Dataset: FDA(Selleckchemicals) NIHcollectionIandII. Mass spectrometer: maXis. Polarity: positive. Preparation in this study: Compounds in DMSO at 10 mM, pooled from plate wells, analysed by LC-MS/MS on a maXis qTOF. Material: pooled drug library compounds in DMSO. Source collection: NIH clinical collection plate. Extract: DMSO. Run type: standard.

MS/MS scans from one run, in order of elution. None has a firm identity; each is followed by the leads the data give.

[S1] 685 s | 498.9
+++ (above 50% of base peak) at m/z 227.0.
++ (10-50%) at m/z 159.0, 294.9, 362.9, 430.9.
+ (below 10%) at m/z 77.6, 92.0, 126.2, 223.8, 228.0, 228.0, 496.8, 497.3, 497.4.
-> Reads as inorganic or metal-containing ion. This scan alone may not settle the call. Estimated probability 0.57.

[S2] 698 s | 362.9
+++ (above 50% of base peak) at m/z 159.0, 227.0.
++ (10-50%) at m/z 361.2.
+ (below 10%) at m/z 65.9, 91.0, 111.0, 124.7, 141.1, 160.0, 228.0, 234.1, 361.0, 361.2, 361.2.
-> Reads as inorganic or metal-containing ion. This scan alone may not settle the call. Estimated probability 0.73.

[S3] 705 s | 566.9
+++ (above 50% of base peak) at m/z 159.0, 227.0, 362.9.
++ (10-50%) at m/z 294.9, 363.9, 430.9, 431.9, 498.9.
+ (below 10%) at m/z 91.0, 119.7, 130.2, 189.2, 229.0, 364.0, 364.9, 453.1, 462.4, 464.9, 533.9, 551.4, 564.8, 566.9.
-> Reads as inorganic or metal-containing ion. This scan alone may not settle the call. Estimated probability 0.65.

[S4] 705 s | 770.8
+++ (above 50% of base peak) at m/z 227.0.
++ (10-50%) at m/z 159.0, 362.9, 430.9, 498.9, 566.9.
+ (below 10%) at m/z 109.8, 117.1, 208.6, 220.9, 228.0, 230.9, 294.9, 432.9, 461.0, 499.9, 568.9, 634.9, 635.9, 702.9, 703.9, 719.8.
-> Reads as salt cluster ion (C11H7O18F6Na10+). This scan alone may not settle the call. Estimated probability 0.88.

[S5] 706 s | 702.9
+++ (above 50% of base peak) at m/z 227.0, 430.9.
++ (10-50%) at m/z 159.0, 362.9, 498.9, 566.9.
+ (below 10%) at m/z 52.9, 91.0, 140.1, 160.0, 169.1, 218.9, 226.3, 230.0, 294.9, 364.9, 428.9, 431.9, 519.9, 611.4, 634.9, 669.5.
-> Reads as salt cluster ion (C10H6O16F6Na9+). This scan alone may not settle the call. Estimated probability 0.88.

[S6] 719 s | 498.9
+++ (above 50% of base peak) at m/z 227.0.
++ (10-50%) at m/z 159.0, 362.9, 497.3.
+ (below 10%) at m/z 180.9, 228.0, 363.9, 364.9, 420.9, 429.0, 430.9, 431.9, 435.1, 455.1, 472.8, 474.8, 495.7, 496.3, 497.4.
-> Reads as inorganic or metal-containing ion. This scan alone may not settle the call. Estimated probability 0.51.
